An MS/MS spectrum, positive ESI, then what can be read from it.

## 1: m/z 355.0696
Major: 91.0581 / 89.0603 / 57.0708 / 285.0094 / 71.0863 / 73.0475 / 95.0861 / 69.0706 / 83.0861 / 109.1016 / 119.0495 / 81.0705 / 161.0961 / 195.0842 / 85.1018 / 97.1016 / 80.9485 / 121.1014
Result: By mass alone: 121.1014 C9H13+, 109.1016 C8H13+, 97.1016 C7H13+, 95.0861 C7H11+, 89.0603 C4H9O2+, 85.1018 C6H13+, 83.0861 C6H11+, 81.0705 C6H9+, 71.0863 C5H11+, 69.0706 C5H9+. Often a marker: 89.0603 (polyethylene glycol unit); isomers are possible. Observed at 1448 s.

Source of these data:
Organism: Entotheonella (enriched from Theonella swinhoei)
MS platform: Q Exactive
Study: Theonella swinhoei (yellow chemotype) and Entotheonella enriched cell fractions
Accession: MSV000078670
